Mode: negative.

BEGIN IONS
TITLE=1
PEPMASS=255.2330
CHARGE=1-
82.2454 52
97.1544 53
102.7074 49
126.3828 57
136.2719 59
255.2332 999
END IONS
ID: Ion formula C16H31O2-; adduct and structure open. This scan alone may not settle the call. Eluted at 794 s. Energy setting: 77.

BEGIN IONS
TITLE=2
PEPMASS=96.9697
78.9592 999 CClO2- (H2O lost)
96.9697 370 CH2ClO3- (precursor)
END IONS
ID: Ion formula CH2ClO3-; adduct and structure open. This scan alone may not settle the call. Confidence 0.91. Eluted at 795 s. Energy setting: 77.
Structure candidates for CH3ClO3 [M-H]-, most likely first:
  0.15 chloromethanetriol, OC(O)(O)Cl
  0.85 other

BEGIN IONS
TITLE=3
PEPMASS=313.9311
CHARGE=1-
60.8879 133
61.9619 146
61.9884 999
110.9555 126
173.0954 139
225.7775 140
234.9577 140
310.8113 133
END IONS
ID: Reads as inorganic or metal-containing ion. Confidence 0.65. Eluted at 795 s. Energy setting: 77.

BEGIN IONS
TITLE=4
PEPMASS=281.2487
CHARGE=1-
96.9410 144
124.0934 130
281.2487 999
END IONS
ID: Ion formula C18H33O2-; adduct and structure open. This scan alone may not settle the call. Eluted at 795 s. Energy setting: 77.

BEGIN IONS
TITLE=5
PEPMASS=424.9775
78.9591 999 O3P- metaphosphate
211.0024 142
217.7854 146
300.7394 156
END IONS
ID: Likely Uridine 5'-diphosphate, O=c1ccn(C2OC(COP(=O)(O)OP(=O)(O)O)C(O)C2O)c(=O)[nH]1 (C9H14N2O12P2, [M+Na-2H]-). Class: Pyrimidine nucleotides. Another ion of the same compound would help confirm this. Confidence 0.84. Eluted at 796 s. Energy setting: 77.

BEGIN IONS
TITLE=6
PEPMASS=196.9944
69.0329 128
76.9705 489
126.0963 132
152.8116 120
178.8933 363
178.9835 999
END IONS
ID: Reads as inorganic or metal-containing ion. Confidence 0.80. Eluted at 796 s. Energy setting: 77.

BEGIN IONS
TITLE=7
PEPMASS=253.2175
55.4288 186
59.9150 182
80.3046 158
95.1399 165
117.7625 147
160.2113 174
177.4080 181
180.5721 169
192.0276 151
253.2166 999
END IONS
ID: Ion formula C16H29O2-; adduct and structure open. This scan alone may not settle the call. Much of the strong signal is not assigned to this ion. The spectrum may be mixed. Eluted at 796 s. Energy setting: 77.

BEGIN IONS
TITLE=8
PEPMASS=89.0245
41.0035 115 C2HO- (CH4O2 lost)
43.0190 513 C2H3O- (CH2O2 lost)
45.6025 85
68.2425 100
89.0245 999 C3H5O3- (precursor)
END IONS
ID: Ion formula C3H5O3-; adduct and structure open. Confidence 1.00. Eluted at 797 s. Energy setting: 77.

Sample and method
Instrument: Thermo Orbitrap Exploris 240
Run type: pooled QC
Run details: material: Bacterial cells
Study: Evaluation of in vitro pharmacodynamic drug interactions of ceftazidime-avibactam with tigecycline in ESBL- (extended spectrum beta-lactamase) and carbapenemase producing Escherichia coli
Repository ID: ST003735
